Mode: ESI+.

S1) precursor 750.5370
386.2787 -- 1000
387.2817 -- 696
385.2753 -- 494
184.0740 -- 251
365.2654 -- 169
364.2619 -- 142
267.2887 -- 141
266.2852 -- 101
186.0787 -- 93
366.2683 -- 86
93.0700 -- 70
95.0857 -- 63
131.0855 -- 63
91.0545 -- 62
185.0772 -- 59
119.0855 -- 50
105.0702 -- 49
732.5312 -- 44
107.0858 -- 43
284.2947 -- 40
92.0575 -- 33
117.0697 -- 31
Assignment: Low-mass fragments fit 95.0857 C7H11+, 93.0700 C7H9+, 91.0545 C7H7+. Observed at 19.9 min.

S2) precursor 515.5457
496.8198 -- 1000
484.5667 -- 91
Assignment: Likely inorganic or metal-containing ion. This scan alone may not settle the call. Observed at 19.9 min.

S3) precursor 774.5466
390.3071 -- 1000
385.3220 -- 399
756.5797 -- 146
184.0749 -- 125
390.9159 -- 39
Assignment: Tentative composition C45H77NO7P+. Observed at 20.0 min.
Peak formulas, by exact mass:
- 184.0749: C5H15NO4P+

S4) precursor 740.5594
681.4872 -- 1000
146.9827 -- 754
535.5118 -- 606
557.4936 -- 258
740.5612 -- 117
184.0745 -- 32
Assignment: A weak lead: PC O-32:1, C40H80NO7P, [M+Na]+. Observed at 20.0 min.
Peak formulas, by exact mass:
- 146.9827: C2H5NaO4P+
- 535.5118: C35H67O3+
- 557.4936: C35H66NaO3+
- 681.4872: C37H71NaO7P+
- 740.5612: precursor

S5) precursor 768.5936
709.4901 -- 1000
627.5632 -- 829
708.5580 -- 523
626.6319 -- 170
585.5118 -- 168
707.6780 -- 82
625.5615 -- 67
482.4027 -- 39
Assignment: Tentative composition C44H83NO7P+. Much of the strong signal is not assigned to this ion. Observed at 20.2 min.

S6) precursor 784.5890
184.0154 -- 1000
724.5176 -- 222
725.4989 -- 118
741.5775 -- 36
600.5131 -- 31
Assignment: Tentative composition C44H83NO8P+. This scan alone may not settle the call. Observed at 20.2 min.

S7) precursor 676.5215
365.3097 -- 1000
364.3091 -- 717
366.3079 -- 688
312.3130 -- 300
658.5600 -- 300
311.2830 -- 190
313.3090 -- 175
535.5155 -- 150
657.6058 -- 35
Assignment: Tentative composition C37H73NO7P+. What was isolated is the M+2 isotope of that ion. Observed at 20.3 min.

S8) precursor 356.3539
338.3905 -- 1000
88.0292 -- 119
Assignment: Ion formula C22H46NO2+; adduct and structure open. Much of the strong signal is not assigned to this ion. Observed at 20.3 min.

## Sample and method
Organism: Homo sapiens
Mass spectrometer: LTQ Orbitrap Velos
Study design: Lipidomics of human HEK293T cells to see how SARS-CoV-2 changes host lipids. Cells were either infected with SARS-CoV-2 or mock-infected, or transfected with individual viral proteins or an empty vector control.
Strain: HEK293T
Material: cells
Time: 48 h
Dataset: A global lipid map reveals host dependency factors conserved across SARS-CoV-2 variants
